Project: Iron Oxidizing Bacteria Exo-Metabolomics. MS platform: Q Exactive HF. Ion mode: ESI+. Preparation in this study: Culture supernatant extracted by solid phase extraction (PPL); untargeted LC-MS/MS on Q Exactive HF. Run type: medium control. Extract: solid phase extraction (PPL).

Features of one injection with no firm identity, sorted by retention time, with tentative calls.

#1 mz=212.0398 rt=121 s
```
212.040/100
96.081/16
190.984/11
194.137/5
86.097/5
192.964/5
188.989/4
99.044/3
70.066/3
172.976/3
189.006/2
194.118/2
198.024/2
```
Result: Small ions: 99.044 C5H7O2+, 70.066 C4H8N+. Often a marker: 70.066 (proline immonium); isomers are possible.

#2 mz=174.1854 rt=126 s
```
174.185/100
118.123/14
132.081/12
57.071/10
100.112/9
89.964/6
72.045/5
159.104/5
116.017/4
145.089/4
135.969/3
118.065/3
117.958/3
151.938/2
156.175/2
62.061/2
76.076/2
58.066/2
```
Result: Likely formula C10H23NO ([M+H]+, ion C10H24NO+).

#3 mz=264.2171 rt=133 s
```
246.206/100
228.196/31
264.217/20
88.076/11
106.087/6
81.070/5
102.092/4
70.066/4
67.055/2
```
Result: Likely formula C13H29NO4 ([M+H]+, ion C13H30NO4+). Estimated probability 0.71.
Peaks: 70.066 C4H8N+; 81.070 C6H9+; 88.076 C4H10NO+; 102.092 C5H12NO+; 106.087 C4H12NO2+; 228.196 C13H26NO2+ loss of 2 H2O; 246.206 C13H28NO3+ loss of H2O; 264.217 precursor

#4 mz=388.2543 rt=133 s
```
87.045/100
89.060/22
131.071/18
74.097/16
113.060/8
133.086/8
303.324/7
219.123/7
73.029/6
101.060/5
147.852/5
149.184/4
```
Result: [M+NH4]+ of C16H34O9; best candidate, uncertain: Octaethylene glycol, OCCOCCOCCOCCOCCOCCOCCOCCO. Estimated probability 0.63.
Chance of each structure for C16H34O9 [M+NH4]+: 0.63 Octaethylene glycol, OCCOCCOCCOCCOCCOCCOCCOCCO; 0.37 other
Peaks: 73.029 C3H5O2+; 87.045 C4H7O2+; 89.060 C4H9O2+; 101.060 C5H9O2+; 113.060 C6H9O2+; 131.071 C6H11O3+; 133.086 C6H13O3+

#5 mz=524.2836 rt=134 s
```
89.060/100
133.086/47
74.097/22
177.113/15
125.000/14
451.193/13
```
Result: Small ions: 133.086 C6H13O3+, 89.060 C4H9O2+, 74.097 C4H12N+. Often a marker: 133.086 (polyethylene glycol unit), 89.060 (polyethylene glycol unit); isomers are possible. Tentative formulas, best first: C25H43NNaO9+ 0.24.

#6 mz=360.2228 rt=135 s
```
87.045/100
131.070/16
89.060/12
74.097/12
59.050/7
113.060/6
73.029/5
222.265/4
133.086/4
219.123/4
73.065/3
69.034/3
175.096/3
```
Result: Small ions: 131.070 C6H11O3+, 113.060 C6H9O2+, 89.060 C4H9O2+, 87.045 C4H7O2+, 74.097 C4H12N+, 59.050 C3H7O+.

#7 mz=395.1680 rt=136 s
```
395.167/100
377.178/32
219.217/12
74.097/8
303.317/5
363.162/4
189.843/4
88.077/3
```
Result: Composition C15H32KO9+; not identified further. This ion alone may not settle the call.

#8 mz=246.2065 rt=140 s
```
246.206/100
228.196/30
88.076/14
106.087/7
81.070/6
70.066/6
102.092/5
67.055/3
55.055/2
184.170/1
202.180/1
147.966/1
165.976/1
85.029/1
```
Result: Likely formula C13H27NO3 ([M+H]+, ion C13H28NO3+). Estimated probability 0.81.
Peaks: 55.055 C4H7+; 67.055 C5H7+; 70.066 C4H8N+; 81.070 C6H9+; 88.076 C4H10NO+; 102.092 C5H12NO+; 106.087 C4H12NO2+; 184.170 C11H22NO+ loss of C2H6O2; 228.196 C13H26NO2+ loss of H2O; 246.206 precursor
